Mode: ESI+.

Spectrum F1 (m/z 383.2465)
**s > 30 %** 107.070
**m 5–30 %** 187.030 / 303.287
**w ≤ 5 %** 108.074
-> Ion C18H39O6S+, likely [M+H]+ of C18H38O6S; structure open. Another ion of the same compound would help confirm this. Retention 409 s.

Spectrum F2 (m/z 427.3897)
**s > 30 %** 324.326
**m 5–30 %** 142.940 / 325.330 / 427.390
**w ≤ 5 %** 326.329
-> [M+H]+ of C25H50N2O3; a weak lead is carboxymethyl-dimethyl-[3-(octadecanoylamino)propyl]azanium, CCCCCCCCCCCCCCCCCC(=O)NCCC[N+](C)(C)CC(=O)[O-] or something close to it. This scan alone may not settle the call. Retention 390 s.
Ranked candidates for C25H50N2O3 [M+H]+: carboxymethyl-dimethyl-[3-(octadecanoylamino)propyl]azanium, CCCCCCCCCCCCCCCCCC(=O)NCCC[N+](C)(C)CC(=O)[O-], p=0.55 | CC(C)CCCCCCCCCCCCCCC(=O)NCCC[N+](C)(C)CC(=O)[O-], p=0.04 | not listed, p=0.41

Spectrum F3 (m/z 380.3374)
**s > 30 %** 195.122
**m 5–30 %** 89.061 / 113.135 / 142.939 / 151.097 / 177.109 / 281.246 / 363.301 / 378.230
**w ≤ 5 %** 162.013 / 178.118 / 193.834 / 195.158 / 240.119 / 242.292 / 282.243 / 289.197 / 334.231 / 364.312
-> Assigned ions: 281.246 C18H33O2+, 195.122 C8H19O5+, 151.097 C6H15O4+. [M+NH4]+ of C20H42O5; a weak lead is 3,6,9,12-Tetraoxatetracosan-1-ol, CCCCCCCCCCCCOCCOCCOCCOCCO or something close to it. Retention 395 s.
Ranked candidates for C20H42O5 [M+NH4]+: 3,6,9,12-Tetraoxatetracosan-1-ol, CCCCCCCCCCCCOCCOCCOCCOCCO, p=0.51 | not listed, p=0.49

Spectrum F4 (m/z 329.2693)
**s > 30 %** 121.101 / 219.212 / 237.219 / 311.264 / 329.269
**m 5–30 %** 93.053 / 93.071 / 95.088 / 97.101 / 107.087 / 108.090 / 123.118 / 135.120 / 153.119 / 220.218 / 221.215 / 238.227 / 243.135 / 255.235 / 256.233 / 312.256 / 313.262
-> Probably MG 16:1, C19H36O4, as [M+H]+. Retention 405 s.

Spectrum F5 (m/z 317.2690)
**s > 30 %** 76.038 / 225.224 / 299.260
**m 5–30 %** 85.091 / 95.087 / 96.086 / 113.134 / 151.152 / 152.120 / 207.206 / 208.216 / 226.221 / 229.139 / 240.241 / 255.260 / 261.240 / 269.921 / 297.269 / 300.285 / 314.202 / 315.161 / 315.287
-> Assigned ions: 299.260 C18H35O3+, 225.224 C15H29O+, 95.087 C7H11+. Ion C18H37O4+, likely [M+H]+ of C18H36O4; structure open. Class: Glycerolipids. Retention 407 s.

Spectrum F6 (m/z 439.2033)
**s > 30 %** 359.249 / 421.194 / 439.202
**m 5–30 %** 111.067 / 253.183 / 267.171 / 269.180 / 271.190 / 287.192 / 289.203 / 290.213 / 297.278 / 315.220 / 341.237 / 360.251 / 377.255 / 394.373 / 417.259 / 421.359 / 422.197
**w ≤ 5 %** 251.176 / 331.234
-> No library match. No formula scored well. Losses from the precursor: H2O to 421.194, SO3 to 359.249. Retention 407 s.

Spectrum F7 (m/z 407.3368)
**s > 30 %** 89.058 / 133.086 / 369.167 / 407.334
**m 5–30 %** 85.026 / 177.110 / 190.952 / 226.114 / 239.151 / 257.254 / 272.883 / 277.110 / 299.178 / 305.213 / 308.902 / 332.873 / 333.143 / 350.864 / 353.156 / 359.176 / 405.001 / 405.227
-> Best ion formula, uncertain: C22H47O6+. Much of the strong signal is not assigned to this ion. Retention 372 s.

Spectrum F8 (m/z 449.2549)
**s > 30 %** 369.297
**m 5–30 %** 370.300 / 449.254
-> Likely 2-[2-(2-tetradecoxyethoxy)ethoxy]ethyl hydrogen sulfate, CCCCCCCCCCCCCCOCCOCCOCCOS(=O)(=O)O or a close isomer (C20H42O7S, [M+Na]+). Class: Organic sulfuric acids and derivatives. Retention 417 s.
Ranked candidates for C20H42O7S [M+Na]+: 2-[2-(2-tetradecoxyethoxy)ethoxy]ethyl hydrogen sulfate, CCCCCCCCCCCCCCOCCOCCOCCOS(=O)(=O)O, p=0.79 | not listed, p=0.21

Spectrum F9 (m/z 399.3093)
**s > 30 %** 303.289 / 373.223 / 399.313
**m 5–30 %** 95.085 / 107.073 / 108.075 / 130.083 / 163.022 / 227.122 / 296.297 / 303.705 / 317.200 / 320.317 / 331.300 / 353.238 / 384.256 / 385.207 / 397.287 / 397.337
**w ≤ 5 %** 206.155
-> Best ion formula, uncertain: C21H44NaO5+. Another ion of the same compound would help confirm this. Retention 405 s.

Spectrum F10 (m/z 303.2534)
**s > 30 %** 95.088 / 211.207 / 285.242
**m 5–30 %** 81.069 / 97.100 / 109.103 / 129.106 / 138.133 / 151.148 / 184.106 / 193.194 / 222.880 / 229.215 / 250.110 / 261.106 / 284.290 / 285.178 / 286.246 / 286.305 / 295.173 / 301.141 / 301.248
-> Probably MG 14:0, C17H34O4, as [M+H]+. This scan alone may not settle the call. Retention 386 s.

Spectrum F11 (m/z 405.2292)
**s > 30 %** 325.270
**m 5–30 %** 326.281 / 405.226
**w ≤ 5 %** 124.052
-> Ion C18H38NaO6S+, likely [M+Na]+ of C18H38O6S; structure open. This scan alone may not settle the call. Retention 405 s.
Ranked candidates for C18H38O6S [M+Na]+: 2-(2-tetradecoxyethoxy)ethyl hydrogen sulfate, CCCCCCCCCCCCCCOCCOCCOS(=O)(=O)O, p=0.35 | not listed, p=0.65

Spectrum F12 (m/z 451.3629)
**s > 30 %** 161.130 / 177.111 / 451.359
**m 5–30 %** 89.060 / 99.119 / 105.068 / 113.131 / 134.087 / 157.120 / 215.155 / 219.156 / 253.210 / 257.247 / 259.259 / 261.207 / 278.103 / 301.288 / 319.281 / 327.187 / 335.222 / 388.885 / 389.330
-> Composition C24H51O7+; not identified further. This scan alone may not settle the call. Much of the strong signal is not assigned to this ion. Retention 378 s.

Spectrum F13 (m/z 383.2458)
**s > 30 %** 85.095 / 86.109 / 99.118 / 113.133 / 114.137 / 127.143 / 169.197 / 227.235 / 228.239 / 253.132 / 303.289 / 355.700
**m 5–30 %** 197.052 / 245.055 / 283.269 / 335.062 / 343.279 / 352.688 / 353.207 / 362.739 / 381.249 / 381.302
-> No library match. No formula scored well. Losses from the precursor: SO3 to 303.289. Small ions: 169.197 C12H25+, 113.133 C8H17+, 99.118 C7H15+. Retention 389 s.

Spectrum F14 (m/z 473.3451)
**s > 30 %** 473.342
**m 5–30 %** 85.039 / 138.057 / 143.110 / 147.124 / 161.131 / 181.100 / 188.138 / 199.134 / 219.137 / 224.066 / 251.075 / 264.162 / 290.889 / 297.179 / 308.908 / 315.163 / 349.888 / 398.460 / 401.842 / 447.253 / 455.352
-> Best ion formula, uncertain: C24H50NaO7+. Another ion of the same compound would help confirm this. Retention 380 s.

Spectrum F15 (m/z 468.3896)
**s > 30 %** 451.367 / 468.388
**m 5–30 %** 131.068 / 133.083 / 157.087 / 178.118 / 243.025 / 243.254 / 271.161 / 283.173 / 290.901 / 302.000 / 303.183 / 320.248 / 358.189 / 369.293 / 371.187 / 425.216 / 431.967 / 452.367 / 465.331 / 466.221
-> Composition C24H54NO7+; not identified further. This scan alone may not settle the call. Retention 401 s.

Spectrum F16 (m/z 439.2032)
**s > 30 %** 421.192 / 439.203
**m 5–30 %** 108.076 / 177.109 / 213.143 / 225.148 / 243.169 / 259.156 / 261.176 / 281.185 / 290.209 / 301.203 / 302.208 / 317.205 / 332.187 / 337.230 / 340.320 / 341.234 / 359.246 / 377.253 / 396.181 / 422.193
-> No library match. No formula scored well. Losses from the precursor: H2O to 421.192, SO3 to 359.246. Retention 390 s.

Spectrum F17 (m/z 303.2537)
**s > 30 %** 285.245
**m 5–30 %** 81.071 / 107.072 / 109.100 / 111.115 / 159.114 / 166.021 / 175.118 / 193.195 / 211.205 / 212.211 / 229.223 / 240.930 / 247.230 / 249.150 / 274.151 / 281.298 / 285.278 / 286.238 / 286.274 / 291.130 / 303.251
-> Main product ions: 285.245 C17H33O3+, 193.195 C14H25+. Probably MG 14:0, C17H34O4, as [M+H]+. Retention 388 s.

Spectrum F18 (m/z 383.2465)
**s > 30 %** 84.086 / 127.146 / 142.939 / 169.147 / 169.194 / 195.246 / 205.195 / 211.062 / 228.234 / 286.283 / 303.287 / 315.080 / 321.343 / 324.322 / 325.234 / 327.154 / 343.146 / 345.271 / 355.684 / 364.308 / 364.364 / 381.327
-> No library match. No formula scored well. Losses from the precursor: SO3 to 303.287. Small ions: 169.194 C12H25+, 127.146 C9H19+. Retention 392 s.

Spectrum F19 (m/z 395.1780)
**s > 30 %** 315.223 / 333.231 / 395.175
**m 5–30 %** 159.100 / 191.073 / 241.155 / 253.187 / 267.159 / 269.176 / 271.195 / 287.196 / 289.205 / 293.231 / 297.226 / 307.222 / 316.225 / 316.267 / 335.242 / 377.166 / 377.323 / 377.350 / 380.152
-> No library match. No formula scored well. Losses from the precursor: H2O to 377.166, SO3 to 315.223. Retention 396 s.

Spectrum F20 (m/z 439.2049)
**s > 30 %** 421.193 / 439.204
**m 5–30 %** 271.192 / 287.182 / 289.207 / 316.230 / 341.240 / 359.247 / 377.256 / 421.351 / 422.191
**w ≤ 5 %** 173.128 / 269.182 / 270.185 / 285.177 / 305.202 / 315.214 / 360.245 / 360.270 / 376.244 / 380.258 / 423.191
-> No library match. Formula candidates: C25H31N2O3S+, score 0.22. Losses from the precursor: H2O to 421.193, SO3 to 359.247. Retention 408 s.

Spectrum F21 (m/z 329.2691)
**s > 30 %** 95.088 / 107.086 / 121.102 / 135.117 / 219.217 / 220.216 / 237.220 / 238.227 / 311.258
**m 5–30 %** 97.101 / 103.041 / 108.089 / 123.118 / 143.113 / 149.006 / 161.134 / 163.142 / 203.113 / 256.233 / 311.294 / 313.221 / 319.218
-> Peaks explained: 311.258 C19H35O3+, 237.220 C16H29O+, 135.117 C10H15+. Tentatively the lipid MG 16:1 (C19H36O4, [M+H]+). Retention 403 s.

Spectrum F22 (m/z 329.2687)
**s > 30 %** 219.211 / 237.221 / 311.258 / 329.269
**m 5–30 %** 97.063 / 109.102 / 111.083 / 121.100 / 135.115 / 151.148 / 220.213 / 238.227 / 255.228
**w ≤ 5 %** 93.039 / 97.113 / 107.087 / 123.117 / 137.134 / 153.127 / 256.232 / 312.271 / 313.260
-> Main product ions: 311.258 C19H35O3+, 237.221 C16H29O+, 219.211 C16H27+, 109.102 C8H13+. Probably MG 16:1, C19H36O4, as [M+H]+. Retention 406 s.

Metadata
Organism or sample type: Homo sapiens
Instrument: maXis
Extract: ethanol-water 1:1
Material: facial skin swab
Method: C18 reverse phase, ESI positive, maXis
Clinical group: healthy
Study: Shiseido skin samples
Tags: skin, beauty products
